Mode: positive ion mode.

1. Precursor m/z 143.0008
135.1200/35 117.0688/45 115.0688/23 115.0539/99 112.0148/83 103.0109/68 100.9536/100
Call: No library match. Formula: undetermined. Neutral losses: C3H6 to 100.9536. tR 18.1 min. CE 9.

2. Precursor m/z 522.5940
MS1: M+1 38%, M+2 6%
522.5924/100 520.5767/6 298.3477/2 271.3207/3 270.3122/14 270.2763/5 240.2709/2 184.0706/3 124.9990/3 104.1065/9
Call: Ion formula probably C36H76N+. tR 11.2 min. CE 39.

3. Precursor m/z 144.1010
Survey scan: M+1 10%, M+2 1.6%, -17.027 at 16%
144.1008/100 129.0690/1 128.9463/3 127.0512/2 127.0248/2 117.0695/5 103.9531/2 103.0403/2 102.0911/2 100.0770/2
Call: Ion formula probably C7H14NO2+. tR 17.3 min. CE 9.

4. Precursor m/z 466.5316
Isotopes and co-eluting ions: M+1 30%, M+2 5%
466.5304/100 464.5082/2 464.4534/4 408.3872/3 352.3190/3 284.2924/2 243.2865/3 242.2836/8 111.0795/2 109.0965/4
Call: Ion formula probably C32H68N+. tR 11.0 min. CE 35.

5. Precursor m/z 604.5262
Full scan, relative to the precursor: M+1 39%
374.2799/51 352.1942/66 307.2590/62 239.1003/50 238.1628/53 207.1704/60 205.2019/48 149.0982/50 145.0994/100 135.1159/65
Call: Ion formula probably C38H70NO4+. Some main peaks are unassigned, so the spectrum may be mixed. tR 10.6 min. CE 45.9.

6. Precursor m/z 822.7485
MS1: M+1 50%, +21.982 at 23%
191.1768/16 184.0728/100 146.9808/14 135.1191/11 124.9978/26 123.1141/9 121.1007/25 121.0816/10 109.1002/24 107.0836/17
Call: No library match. Formula: undetermined. Low-mass fragments fit 109.1002 C8H13+. tR 11.7 min. CE 63.

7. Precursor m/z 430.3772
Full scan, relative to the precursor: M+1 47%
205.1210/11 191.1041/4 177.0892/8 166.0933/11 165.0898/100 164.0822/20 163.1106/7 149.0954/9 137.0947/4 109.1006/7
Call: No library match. Formula: undetermined. Low-mass fragments fit 165.0898 C10H13O2+, 163.1106 C11H15O+, 109.1006 C8H13+. tR 10.6 min. CE 32.

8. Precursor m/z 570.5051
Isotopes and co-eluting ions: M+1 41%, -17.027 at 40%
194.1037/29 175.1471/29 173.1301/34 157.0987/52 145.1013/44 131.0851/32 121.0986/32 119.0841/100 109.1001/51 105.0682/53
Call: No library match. Formula: undetermined. Low-mass fragments fit 109.1001 C8H13+. tR 10.6 min. CE 43.

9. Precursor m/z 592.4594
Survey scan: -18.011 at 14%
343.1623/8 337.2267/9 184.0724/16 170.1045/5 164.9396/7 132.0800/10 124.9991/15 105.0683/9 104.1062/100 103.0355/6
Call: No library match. Formula: undetermined. Low-mass fragments fit 132.0800 C9H10N+, 104.1062 C5H14NO+. Often a marker: 104.1062 (choline); isomers are possible. tR 10.6 min. CE 45.

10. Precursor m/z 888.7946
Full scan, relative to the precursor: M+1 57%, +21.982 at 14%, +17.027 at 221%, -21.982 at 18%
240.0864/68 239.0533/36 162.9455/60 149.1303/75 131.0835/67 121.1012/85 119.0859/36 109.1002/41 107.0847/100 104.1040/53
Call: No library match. Formula: undetermined. Low-mass fragments fit 109.1002 C8H13+, 107.0847 C8H11+. tR 11.8 min. CE 69.

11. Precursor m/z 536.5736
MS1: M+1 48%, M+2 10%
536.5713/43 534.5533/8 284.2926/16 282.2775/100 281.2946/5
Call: Ion formula probably C36H74NO+. This spectrum alone may not be enough to confirm it. tR 11.5 min. CE 40.
Assigned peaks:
  536.5713 precursor
  284.2926 C18H38NO+
  282.2775 C18H36NO+
Candidates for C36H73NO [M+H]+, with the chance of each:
  0.41 N-octadecyloctadecanamide, CCCCCCCCCCCCCCCCCCNC(=O)CCCCCCCCCCCCCCCCC
  0.03 16-methyl-N-(16-methylheptadecyl)heptadecanamide, CC(C)CCCCCCCCCCCCCCCNC(=O)CCCCCCCCCCCCCCC(C)C
  0.56 not listed

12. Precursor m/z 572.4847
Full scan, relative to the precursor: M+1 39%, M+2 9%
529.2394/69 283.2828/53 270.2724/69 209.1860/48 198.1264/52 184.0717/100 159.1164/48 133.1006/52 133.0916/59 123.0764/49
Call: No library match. Formula: undetermined. Low-mass fragments fit 133.1006 C10H13+. tR 10.9 min. CE 43.

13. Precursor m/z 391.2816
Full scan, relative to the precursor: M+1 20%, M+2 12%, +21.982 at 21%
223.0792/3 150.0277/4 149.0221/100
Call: [M+H]+ of C24H38O4; probably Diisooctyl phthalate, CC(C)CCCCCOC(=O)c1ccccc1C(=O)OCCCCCC(C)C or a near isomer. Class: Benzene and substituted derivatives. tR 12.3 min. CE 29.
Assigned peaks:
  149.0221 C8H5O3+

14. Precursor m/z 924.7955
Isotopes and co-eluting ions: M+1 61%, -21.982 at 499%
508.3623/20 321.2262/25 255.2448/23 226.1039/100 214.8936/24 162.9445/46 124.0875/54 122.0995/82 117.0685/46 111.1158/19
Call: Ion formula probably C59H106NO6+. This scan alone may not settle the call. Some main peaks are unassigned, so the spectrum may be mixed. tR 11.7 min. CE 72.

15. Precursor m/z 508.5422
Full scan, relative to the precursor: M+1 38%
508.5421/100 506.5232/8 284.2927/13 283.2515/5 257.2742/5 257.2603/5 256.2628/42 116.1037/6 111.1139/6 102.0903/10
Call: C34H70NO+; most likely C34H69NO as [M+H]+. No structure assigned. tR 11.0 min. CE 38.

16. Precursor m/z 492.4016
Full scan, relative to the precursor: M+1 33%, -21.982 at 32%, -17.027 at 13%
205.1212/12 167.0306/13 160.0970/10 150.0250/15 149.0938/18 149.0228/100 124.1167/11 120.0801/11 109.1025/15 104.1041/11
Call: Ion formula probably C30H54NO4+. Class: Benzene and substituted derivatives. tR 10.5 min. CE 37.
Assigned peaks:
  205.1212 C13H17O2+
  149.0228 C8H5O3+
Candidates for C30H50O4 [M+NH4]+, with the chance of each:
  0.11 Diundecyl phthalate, CCCCCCCCCCCOC(=O)c1ccccc1C(=O)OCCCCCCCCCCC
  0.89 not listed

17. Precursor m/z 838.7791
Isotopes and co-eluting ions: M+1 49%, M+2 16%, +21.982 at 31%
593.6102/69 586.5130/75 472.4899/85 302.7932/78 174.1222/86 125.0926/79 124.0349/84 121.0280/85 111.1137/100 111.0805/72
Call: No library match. Formula: undetermined. Low-mass fragments fit 174.1222 C7H16N3O2+. tR 15.6 min. CE 65.

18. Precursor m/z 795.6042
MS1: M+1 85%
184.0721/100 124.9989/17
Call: Likely the lipid PC O-38:5 (C46H84NO7P, [M+H]+). What was isolated is the M+1 isotope of that ion. tR 11.3 min. CE 61.

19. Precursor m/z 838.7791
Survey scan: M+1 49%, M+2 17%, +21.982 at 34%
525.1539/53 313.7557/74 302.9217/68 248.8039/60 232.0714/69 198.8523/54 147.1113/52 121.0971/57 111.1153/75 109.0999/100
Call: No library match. Formula: undetermined. Low-mass fragments fit 147.1113 C6H15N2O2+, 109.0999 C8H13+. tR 16.2 min. CE 65.

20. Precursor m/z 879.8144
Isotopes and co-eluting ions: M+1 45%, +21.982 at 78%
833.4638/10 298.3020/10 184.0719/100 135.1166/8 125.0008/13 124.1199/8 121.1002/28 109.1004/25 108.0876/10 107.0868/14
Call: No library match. Formula: undetermined. Low-mass fragments fit 121.1002 C9H13+, 109.1004 C8H13+. tR 12.2 min. CE 68.

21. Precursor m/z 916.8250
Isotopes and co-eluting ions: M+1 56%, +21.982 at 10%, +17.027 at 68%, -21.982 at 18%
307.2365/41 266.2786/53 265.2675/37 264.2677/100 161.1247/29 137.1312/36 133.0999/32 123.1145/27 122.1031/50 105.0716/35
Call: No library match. Formula: undetermined. Low-mass fragments fit 137.1312 C10H17+, 133.0999 C10H13+. tR 12.0 min. CE 71.

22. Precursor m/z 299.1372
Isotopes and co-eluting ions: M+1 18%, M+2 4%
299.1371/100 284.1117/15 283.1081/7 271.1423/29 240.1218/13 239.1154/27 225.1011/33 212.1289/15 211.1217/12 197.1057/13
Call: C17H19N2O3+; most likely C17H18N2O3 as [M+H]+. No structure assigned. tR 11.6 min. CE 21.
Assigned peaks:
  299.1371 precursor
  271.1423 C16H19N2O2+ loss of CO
  239.1154 C15H15N2O+ loss of C2H4O2
  225.1011 C14H13N2O+ loss of C3H6O2
  212.1289 C14H16N2+•
  211.1217 C14H15N2+ loss of C3H4O3
  197.1057 C13H13N2+

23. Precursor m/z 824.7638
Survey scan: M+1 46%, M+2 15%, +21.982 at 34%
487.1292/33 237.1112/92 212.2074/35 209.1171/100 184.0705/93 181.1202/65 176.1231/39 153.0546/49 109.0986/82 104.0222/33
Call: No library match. Formula: undetermined. tR 13.6 min. CE 64.

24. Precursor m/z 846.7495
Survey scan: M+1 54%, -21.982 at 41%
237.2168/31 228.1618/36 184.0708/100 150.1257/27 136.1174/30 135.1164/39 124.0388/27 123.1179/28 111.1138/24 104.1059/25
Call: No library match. Formula: undetermined. Low-mass fragments fit 104.1059 C5H14NO+. Often a marker: 104.1059 (choline); isomers are possible. tR 11.7 min. CE 65.

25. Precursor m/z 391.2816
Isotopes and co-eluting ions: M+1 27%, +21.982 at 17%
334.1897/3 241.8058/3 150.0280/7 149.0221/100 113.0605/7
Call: [M+H]+ of C24H38O4; probably Dioctyl Phthalate, CCCCCCCCOC(=O)c1ccccc1C(=O)OCCCCCCCC or a near isomer. Class: Benzene and substituted derivatives. tR 16.2 min. CE 29.
Assigned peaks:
  149.0221 C8H5O3+
Candidates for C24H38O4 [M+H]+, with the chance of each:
  0.05 Dioctyl Phthalate, CCCCCCCCOC(=O)c1ccccc1C(=O)OCCCCCCCC
  0.05 Diisooctyl phthalate, CC(C)CCCCCOC(=O)c1ccccc1C(=O)OCCCCCC(C)C
  0.04 Di-n-2-propylpentylphthalate, CCCC(CCC)COC(=O)c1ccccc1C(=O)OCC(CCC)CCC
  0.86 not listed

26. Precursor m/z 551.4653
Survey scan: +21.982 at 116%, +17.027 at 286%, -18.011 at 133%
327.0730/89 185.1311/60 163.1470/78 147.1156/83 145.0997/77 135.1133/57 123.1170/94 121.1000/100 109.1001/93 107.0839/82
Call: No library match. Formula: undetermined. Low-mass fragments fit 163.1470 C12H19+, 147.1156 C11H15+, 145.0997 C11H13+, 121.1000 C9H13+, 109.1001 C8H13+. tR 10.5 min. CE 42.

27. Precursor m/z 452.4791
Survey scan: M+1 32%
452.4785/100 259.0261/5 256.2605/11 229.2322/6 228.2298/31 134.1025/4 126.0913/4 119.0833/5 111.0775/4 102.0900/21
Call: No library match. Formula: undetermined. Low-mass fragments fit 102.0900 C5H12NO+. tR 10.7 min. CE 34.

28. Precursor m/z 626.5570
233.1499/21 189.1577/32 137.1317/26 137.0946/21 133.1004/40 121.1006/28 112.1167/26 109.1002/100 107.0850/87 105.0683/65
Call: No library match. Formula: undetermined. Low-mass fragments fit 137.1317 C10H17+, 137.0946 C9H13O+, 133.1004 C10H13+, 121.1006 C9H13+, 109.1002 C8H13+, 107.0850 C8H11+. tR 10.5 min. CE 48.

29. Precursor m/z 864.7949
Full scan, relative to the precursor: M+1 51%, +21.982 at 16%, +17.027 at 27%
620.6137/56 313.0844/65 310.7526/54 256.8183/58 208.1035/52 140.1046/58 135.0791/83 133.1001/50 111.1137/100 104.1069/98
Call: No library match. Formula: undetermined. Low-mass fragments fit 135.0791 C9H11O+, 133.1001 C10H13+. tR 14.7 min. CE 67.

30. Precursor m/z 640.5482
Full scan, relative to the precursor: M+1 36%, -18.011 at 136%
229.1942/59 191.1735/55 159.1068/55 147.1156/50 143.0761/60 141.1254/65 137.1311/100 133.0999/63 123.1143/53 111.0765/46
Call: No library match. Formula: undetermined. Low-mass fragments fit 147.1156 C11H15+, 137.1311 C10H17+, 133.0999 C10H13+. tR 10.5 min. CE 49.

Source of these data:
Sample origin: Homo sapiens
MS platform: Agilent 6550 QTOF
Material: follicular fluid
Method: RPLC positive mode
Sample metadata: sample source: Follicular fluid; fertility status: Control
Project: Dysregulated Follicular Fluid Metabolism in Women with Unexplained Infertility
